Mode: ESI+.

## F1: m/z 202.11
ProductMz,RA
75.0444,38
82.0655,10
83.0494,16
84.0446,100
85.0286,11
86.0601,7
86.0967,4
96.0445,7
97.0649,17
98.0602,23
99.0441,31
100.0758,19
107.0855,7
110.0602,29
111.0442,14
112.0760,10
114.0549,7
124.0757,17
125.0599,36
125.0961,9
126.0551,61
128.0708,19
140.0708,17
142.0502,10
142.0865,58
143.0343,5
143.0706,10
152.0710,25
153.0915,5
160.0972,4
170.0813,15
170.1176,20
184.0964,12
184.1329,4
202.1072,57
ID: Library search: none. No formula scored well. Low-mass fragments fit 125.0961 C8H13O+, 107.0855 C8H11+, 82.0655 C5H8N+. It comes off at 1.7 min.

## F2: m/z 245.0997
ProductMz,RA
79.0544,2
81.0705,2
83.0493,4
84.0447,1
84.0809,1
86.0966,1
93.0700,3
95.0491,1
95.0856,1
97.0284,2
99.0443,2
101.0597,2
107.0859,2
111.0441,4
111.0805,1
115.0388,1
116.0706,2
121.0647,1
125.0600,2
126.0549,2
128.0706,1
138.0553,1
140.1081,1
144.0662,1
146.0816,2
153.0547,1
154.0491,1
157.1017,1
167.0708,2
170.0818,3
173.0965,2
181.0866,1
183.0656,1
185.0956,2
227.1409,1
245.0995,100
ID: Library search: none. No formula scored well. Low-mass fragments fit 170.0818 C8H12NO3+, 157.1017 C12H13+, 138.0553 C7H8NO2+, 128.0706 C6H10NO2+, 126.0549 C6H8NO2+, 121.0647 C8H9O+, 116.0706 C5H10NO2+, 107.0859 C8H11+, 101.0597 C5H9O2+, 95.0856 C7H11+, 95.0491 C6H7O+, 93.0700 C7H9+, 86.0966 C5H12N+, 84.0809 C5H10N+, 84.0447 C4H6NO+, 83.0493 C5H7O+, 81.0705 C6H9+, 79.0544 C6H7+. Often a marker: 86.0966 (leucine or isoleucine immonium), 84.0809 (lysine or pipecolate immonium), 84.0447 (glutamate or glutamine fragment); isomers are possible. It comes off at 1.7 min.

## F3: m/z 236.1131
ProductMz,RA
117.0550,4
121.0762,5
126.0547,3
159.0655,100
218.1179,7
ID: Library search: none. No formula scored well. Low-mass fragments fit 159.0655 C7H11O4+, 121.0762 C7H9N2+. It comes off at 1.7 min.

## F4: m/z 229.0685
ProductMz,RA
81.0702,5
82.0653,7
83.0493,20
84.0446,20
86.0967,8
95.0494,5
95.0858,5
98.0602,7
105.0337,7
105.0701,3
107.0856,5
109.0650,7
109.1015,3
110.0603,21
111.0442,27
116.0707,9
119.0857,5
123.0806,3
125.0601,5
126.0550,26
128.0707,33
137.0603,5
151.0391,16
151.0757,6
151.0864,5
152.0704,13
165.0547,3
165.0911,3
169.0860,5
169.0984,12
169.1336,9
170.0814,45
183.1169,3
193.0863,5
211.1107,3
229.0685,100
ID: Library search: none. No formula scored well. Low-mass fragments fit 152.0704 C8H10NO2+, 126.0550 C6H8NO2+, 110.0603 C6H8NO+, 105.0701 C8H9+, 98.0602 C5H8NO+, 84.0446 C4H6NO+, 83.0493 C5H7O+, 82.0653 C5H8N+. Often a marker: 84.0446 (glutamate or glutamine fragment); isomers are possible. It comes off at 1.7 min.

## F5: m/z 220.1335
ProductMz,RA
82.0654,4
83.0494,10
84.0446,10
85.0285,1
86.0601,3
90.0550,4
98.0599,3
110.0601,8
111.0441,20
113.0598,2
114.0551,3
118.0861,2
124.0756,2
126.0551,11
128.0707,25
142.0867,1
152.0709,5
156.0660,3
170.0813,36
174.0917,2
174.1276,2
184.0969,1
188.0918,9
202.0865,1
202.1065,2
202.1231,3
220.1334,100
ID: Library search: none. No formula scored well. Low-mass fragments fit 174.1276 C12H16N+, 152.0709 C8H10NO2+, 128.0707 C6H10NO2+, 126.0551 C6H8NO2+, 114.0551 C5H8NO2+, 113.0598 C6H9O2+, 111.0441 C6H7O2+, 110.0601 C6H8NO+, 98.0599 C5H8NO+, 90.0550 C3H8NO2+, 86.0601 C4H8NO+, 84.0446 C4H6NO+, 83.0494 C5H7O+, 82.0654 C5H8N+. Often a marker: 84.0446 (glutamate or glutamine fragment); isomers are possible. It comes off at 1.7 min.

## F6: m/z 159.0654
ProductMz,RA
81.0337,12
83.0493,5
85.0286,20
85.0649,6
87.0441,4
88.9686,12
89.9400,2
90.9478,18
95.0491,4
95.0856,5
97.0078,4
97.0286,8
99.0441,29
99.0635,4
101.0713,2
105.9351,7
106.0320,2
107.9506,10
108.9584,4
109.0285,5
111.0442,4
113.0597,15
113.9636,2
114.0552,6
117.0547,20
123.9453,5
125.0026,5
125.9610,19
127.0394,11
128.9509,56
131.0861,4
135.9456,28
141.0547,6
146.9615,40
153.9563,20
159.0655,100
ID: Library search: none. No formula scored well. Low-mass fragments fit 141.0547 C7H9O3+, 127.0394 C6H7O3+, 117.0547 C5H9O3+, 114.0552 C5H8NO2+, 113.0597 C6H9O2+, 111.0442 C6H7O2+, 99.0441 C5H7O2+, 97.0286 C5H5O2+, 95.0491 C6H7O+, 87.0441 C4H7O2+, 85.0649 C5H9O+, 85.0286 C4H5O2+, 83.0493 C5H7O+, 81.0337 C5H5O+. It comes off at 1.7 min.

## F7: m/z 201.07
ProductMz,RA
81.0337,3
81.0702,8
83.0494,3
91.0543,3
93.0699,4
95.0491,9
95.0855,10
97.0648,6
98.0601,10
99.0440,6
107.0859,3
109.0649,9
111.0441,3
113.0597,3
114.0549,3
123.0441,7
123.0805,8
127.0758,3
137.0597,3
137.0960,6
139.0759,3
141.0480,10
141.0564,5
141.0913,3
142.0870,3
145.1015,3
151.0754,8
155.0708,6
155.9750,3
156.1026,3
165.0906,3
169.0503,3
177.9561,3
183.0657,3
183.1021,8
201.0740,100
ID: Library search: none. No formula scored well. Low-mass fragments fit 141.0913 C8H13O2+, 139.0759 C8H11O2+, 127.0758 C7H11O2+, 123.0805 C8H11O+, 123.0441 C7H7O2+, 114.0549 C5H8NO2+, 113.0597 C6H9O2+, 111.0441 C6H7O2+, 109.0649 C7H9O+, 107.0859 C8H11+, 99.0440 C5H7O2+, 98.0601 C5H8NO+, 97.0648 C6H9O+, 95.0855 C7H11+, 95.0491 C6H7O+, 93.0699 C7H9+, 91.0543 C7H7+, 83.0494 C5H7O+, 81.0702 C6H9+, 81.0337 C5H5O+. Often a marker: 91.0543 (benzyl or tropylium); isomers are possible. It comes off at 1.8 min.

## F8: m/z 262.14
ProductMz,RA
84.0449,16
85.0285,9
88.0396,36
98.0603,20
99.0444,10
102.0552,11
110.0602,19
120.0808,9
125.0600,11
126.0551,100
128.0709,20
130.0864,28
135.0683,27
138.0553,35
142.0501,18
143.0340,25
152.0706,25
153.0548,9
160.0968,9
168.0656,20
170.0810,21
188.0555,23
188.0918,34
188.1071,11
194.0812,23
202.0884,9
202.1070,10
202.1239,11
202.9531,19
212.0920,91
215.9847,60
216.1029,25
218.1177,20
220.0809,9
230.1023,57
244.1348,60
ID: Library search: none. No formula scored well. Low-mass fragments fit 170.0810 C8H12NO3+, 168.0656 C8H10NO3+, 160.0968 C7H14NO3+, 153.0548 C8H9O3+, 152.0706 C8H10NO2+, 143.0340 C6H7O4+, 142.0501 C6H8NO3+, 138.0553 C7H8NO2+, 130.0864 C6H12NO2+, 128.0709 C6H10NO2+, 126.0551 C6H8NO2+, 125.0600 C7H9O2+, 120.0808 C8H10N+, 110.0602 C6H8NO+, 102.0552 C4H8NO2+, 99.0444 C5H7O2+, 98.0603 C5H8NO+, 88.0396 C3H6NO2+, 85.0285 C4H5O2+, 84.0449 C4H6NO+. Often a marker: 84.0449 (glutamate or glutamine fragment); isomers are possible. It comes off at 1.8 min.

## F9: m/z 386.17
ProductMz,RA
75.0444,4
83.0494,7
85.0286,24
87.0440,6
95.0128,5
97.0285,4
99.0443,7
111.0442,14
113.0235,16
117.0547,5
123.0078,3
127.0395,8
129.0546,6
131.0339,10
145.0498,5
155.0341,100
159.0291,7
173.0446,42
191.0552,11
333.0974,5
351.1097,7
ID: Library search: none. No formula scored well. Low-mass fragments fit 173.0446 C7H9O5+, 159.0291 C6H7O5+, 155.0341 C7H7O4+, 145.0498 C6H9O4+, 131.0339 C5H7O4+, 129.0546 C6H9O3+, 127.0395 C6H7O3+, 113.0235 C5H5O3+, 111.0442 C6H7O2+, 99.0443 C5H7O2+, 95.0128 C5H3O2+, 87.0440 C4H7O2+, 85.0286 C4H5O2+, 83.0494 C5H7O+. It comes off at 1.8 min.

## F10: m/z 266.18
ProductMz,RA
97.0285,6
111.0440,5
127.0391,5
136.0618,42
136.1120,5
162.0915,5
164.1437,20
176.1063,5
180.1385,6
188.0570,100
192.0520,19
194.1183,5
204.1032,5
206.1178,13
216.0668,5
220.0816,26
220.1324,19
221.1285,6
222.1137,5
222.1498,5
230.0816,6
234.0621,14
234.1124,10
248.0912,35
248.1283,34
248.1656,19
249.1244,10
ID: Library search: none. No formula scored well. It comes off at 1.8 min.

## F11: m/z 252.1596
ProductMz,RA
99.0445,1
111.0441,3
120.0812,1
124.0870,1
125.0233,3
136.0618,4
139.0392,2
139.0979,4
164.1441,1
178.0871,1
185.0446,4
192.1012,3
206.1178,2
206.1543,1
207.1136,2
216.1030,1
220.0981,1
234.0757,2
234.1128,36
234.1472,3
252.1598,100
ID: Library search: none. No formula scored well. Low-mass fragments fit 139.0392 C7H7O3+, 125.0233 C6H5O3+, 111.0441 C6H7O2+. It comes off at 1.8 min.

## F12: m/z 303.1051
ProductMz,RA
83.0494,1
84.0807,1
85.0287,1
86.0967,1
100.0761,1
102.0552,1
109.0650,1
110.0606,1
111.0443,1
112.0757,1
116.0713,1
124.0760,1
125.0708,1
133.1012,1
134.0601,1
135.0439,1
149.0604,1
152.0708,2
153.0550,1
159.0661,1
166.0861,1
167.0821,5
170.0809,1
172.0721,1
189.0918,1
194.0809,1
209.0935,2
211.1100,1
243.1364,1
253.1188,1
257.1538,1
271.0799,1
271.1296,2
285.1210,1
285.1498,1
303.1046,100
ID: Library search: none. No formula scored well. Low-mass fragments fit 172.0721 C6H10N3O3+, 170.0809 C8H12NO3+, 167.0821 C8H11N2O2+, 153.0550 C8H9O3+, 152.0708 C8H10NO2+, 133.1012 C10H13+, 125.0708 C6H9N2O+, 124.0760 C7H10NO+, 112.0757 C6H10NO+, 111.0443 C6H7O2+, 110.0606 C6H8NO+, 109.0650 C7H9O+, 102.0552 C4H8NO2+, 100.0761 C5H10NO+, 86.0967 C5H12N+, 85.0287 C4H5O2+, 84.0807 C5H10N+, 83.0494 C5H7O+. Often a marker: 86.0967 (leucine or isoleucine immonium); isomers are possible. It comes off at 1.8 min.

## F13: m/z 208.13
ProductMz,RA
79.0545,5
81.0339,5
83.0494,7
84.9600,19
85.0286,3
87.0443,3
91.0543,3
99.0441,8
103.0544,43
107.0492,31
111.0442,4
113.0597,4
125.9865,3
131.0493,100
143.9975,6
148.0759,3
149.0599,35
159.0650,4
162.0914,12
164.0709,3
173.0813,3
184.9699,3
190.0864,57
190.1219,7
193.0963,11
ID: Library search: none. No formula scored well. Low-mass fragments fit 99.0441 C5H7O2+, 83.0494 C5H7O+. It comes off at 1.8 min.

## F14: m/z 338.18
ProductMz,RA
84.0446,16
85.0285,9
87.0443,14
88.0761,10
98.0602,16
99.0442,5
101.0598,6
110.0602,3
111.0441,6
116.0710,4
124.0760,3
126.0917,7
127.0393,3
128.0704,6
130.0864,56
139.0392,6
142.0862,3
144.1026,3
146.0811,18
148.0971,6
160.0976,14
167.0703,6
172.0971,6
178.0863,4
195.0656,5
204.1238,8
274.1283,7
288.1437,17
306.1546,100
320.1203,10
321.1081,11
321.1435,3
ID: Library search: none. No formula scored well. Low-mass fragments fit 172.0971 C8H14NO3+, 148.0971 C6H14NO3+, 146.0811 C6H12NO3+, 139.0392 C7H7O3+, 130.0864 C6H12NO2+, 128.0704 C6H10NO2+, 126.0917 C7H12NO+, 111.0441 C6H7O2+, 101.0598 C5H9O2+, 99.0442 C5H7O2+, 98.0602 C5H8NO+, 88.0761 C4H10NO+, 87.0443 C4H7O2+, 85.0285 C4H5O2+, 84.0446 C4H6NO+. Often a marker: 84.0446 (glutamate or glutamine fragment); isomers are possible. It comes off at 1.8 min.

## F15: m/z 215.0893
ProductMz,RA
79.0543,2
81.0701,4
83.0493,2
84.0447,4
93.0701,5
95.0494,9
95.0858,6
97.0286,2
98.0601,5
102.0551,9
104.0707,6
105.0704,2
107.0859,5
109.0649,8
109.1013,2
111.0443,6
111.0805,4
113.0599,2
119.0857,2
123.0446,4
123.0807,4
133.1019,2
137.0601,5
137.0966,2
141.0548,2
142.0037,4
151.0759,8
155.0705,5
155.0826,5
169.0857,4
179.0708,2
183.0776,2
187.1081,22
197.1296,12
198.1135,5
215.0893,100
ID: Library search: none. No formula scored well. Low-mass fragments fit 141.0548 C7H9O3+, 105.0704 C8H9+, 104.0707 C4H10NO2+, 98.0601 C5H8NO+, 84.0447 C4H6NO+, 79.0543 C6H7+. Often a marker: 84.0447 (glutamate or glutamine fragment); isomers are possible. It comes off at 1.9 min.

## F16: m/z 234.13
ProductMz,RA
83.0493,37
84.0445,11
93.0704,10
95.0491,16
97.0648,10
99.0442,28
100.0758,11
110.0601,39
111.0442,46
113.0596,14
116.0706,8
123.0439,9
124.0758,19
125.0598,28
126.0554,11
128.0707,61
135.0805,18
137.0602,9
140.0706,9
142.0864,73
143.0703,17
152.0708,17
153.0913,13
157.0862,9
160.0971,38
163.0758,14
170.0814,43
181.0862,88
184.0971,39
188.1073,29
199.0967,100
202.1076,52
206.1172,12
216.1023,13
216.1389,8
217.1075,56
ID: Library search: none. No formula scored well. Low-mass fragments fit 93.0704 C7H9+. It comes off at 1.9 min.

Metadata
Source given for the study: environmental samples
Acquired on: Q Exactive
Material: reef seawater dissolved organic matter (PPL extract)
Extract: solid-phase extraction (PPL)
Setting: coral reef, Moorea
Data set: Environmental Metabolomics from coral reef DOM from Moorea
